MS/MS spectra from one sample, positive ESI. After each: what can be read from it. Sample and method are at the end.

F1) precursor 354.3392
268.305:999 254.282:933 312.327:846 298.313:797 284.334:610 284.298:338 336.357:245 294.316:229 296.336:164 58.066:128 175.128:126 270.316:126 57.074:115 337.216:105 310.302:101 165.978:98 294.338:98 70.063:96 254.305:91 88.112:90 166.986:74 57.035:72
Tentative composition C22H44NO2+. This scan alone may not settle the call. Retention 5.1 min.

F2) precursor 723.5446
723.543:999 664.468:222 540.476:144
Tentatively the lipid SM 34:2;O2 (C39H77N2O6P, [M+Na]+). Retention 5.3 min.
Peak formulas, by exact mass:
  664.468 C36H68NNaO6P+ (loss of C3H9N)
  723.543 precursor

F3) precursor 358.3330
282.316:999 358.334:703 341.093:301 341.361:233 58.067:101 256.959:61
Tentative composition C21H44NO3+. Retention 5.5 min.
Peak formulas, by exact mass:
  282.316 C19H40N+ (loss of C2H4O3)
  358.334 precursor

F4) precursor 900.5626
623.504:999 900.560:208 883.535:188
Likely formula C47H79O13P ([M+NH4]+, ion C47H83NO13P+). Likely class: Glycerophospholipids. Retention 5.1 min.
Peak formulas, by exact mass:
  883.535 C47H80O13P+ (loss of NH3)
  900.560 precursor

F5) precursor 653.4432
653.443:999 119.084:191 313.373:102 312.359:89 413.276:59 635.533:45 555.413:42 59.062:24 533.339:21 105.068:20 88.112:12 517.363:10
Tentative composition C40H61O7+. This ion alone may not settle the call. Retention 5.4 min.

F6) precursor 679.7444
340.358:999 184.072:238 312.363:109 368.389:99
Tentative formulas, best first: C45H95N2O+ (score 0.34, explains 67%). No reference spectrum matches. Retention 5.3 min.

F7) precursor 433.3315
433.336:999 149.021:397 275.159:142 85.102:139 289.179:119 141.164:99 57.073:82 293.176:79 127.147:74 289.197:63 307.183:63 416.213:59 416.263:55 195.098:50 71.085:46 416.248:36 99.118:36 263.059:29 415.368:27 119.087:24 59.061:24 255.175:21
Small ions: 141.164 C10H21+, 99.118 C7H15+, 85.102 C6H13+, 71.085 C5H11+, 59.061 C2H7N2+. No confident formula. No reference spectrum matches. Retention 5.2 min.

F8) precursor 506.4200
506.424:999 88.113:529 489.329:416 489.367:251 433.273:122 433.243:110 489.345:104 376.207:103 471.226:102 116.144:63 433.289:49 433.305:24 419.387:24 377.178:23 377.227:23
Small ions: 116.144 C7H18N+, 88.113 C5H14N+. No confident formula. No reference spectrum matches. Retention 5.0 min.

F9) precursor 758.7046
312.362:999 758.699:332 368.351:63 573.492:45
Tentative formulas, best first: C49H92NO4+ (score 0.60, explains 83%). If C49H92NO4+: peaks explained: 573.492 C37H65O4+, 368.351 C23H46NO2+, 312.362 C21H46N+. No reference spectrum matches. Retention 5.4 min.

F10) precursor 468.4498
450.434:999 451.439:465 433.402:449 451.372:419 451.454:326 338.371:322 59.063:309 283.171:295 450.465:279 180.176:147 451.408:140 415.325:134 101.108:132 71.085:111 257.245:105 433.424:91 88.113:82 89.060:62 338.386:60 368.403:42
Small ions: 101.108 C5H13N2+, 89.060 C4H9O2+, 71.085 C5H11+. No confident formula. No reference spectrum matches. Retention 5.2 min.

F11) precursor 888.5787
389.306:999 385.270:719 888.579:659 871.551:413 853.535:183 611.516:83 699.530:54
Tentative composition C50H83NO10P+. Retention 5.1 min.
Peak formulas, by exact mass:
  385.270 C18H42O6P+
  389.306 C25H41O3+
  853.535 C50H78O9P+ (loss of H2O + NH3)
  871.551 C50H80O10P+ (loss of NH3)
  888.579 precursor

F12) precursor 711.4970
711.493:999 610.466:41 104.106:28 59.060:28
Tentative composition C38H73NaO8P+. This ion alone may not settle the call. Retention 5.1 min.

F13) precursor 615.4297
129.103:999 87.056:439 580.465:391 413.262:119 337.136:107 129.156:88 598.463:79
Small ions: 129.103 C6H13N2O+, 87.056 C3H7N2O+. No confident formula. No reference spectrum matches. Retention 5.0 min.

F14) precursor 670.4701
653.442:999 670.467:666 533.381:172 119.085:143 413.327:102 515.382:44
Likely formula C40H60O7 ([M+NH4]+, ion C40H64NO7+). Retention 5.4 min.
Peak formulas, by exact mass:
  119.085 C9H11+
  413.327 C24H45O5+
  533.381 C32H53O6+
  653.442 C40H61O7+ (loss of NH3)
  670.467 precursor
Chance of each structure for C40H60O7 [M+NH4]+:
  CCCCCCCCCCCCCCCCCC(=O)OCC(O)C1OC(c2ccc(C)cc2)OC2COC(c3ccc(C)cc3)OC21 0.30
  CCCCCCCCCCCCCCCCCC(=O)OCC(O)C1OC(c2ccc(C)c(C)c2)OC2COC(c3ccccc3)OC21 (in silico) 0.03
  CCCCCCCCCCCCCCCC(=O)OCC(O)C1OC(c2ccc(CC)cc2)OC2COC(c3ccc(CC)cc3)OC21 (in silico) 0.03
  not listed 0.64

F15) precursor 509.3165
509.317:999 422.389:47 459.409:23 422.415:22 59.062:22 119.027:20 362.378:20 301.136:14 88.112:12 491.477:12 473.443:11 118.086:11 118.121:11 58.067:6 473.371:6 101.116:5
Tentative composition C30H47NaO3P+. This ion alone may not settle the call. Retention 5.0 min.

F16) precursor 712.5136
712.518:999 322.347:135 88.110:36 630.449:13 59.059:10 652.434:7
Tentative formulas, best first: C36H75NO10P+ (score 0.09, explains 66%). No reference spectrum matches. Retention 5.0 min.

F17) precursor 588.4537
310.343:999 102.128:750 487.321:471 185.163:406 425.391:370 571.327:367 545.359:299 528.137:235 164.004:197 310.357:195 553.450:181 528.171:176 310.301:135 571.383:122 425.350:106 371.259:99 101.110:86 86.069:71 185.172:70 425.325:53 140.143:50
Small ions: 140.143 C9H18N+, 102.128 C6H16N+. No confident formula. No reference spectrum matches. Retention 5.1 min.

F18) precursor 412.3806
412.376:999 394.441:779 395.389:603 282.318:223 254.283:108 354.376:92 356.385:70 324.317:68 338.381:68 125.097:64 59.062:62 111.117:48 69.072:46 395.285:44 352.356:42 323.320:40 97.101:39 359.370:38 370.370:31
Small ions: 125.097 C8H13O+, 111.117 C8H15+, 97.101 C7H13+. No confident formula. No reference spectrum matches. Retention 5.1 min.

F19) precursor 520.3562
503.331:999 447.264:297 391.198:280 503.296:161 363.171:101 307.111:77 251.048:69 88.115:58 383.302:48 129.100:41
Likely formula C30H47O4P ([M+NH4]+, ion C30H51NO4P+). Retention 5.1 min.
Peak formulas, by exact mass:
  307.111 C16H20O4P+
  363.171 C20H28O4P+
  447.264 C26H40O4P+ (loss of C4H11N)
  503.331 C30H48O4P+ (loss of NH3)
Chance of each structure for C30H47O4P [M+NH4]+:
  bis(2,4-ditert-butylphenyl) ethyl phosphate, CCOP(=O)(Oc1ccc(C(C)(C)C)cc1C(C)(C)C)Oc1ccc(C(C)(C)C)cc1C(C)(C)C 0.46
  bis(4-nonylphenyl) hydrogen phosphate, CCCCCCCCCc1ccc(OP(=O)(O)Oc2ccc(CCCCCCCCC)cc2)cc1 0.04
  not listed 0.50

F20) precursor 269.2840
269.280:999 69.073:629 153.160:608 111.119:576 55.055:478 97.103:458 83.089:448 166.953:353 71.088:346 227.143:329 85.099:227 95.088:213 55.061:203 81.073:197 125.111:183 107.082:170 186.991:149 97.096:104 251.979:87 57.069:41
Composition C18H37O+; not identified further. This scan alone may not settle the call. Retention 5.4 min.

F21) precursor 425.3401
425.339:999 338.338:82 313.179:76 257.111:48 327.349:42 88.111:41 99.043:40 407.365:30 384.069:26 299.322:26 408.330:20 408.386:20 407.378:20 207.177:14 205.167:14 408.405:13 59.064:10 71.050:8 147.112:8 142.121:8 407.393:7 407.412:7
Small ions: 147.112 C6H15N2O2+, 71.050 C4H7O+. No confident formula. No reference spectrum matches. Retention 5.0 min.

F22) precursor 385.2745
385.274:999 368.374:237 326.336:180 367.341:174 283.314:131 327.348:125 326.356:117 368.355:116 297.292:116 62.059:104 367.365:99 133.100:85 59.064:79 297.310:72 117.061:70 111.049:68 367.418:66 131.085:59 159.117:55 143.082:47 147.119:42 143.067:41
Small ions: 159.117 C12H15+, 131.085 C10H11+. No confident formula. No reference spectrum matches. Retention 5.1 min.

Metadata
Organism: Mus musculus
Study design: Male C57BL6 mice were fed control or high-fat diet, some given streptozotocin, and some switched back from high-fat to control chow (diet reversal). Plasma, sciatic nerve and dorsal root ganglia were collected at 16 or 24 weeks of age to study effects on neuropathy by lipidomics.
Material: dorsal root ganglia
Time: 16 weeks of age
Strain: C57BL/6
Treatment: high-fat diet
Data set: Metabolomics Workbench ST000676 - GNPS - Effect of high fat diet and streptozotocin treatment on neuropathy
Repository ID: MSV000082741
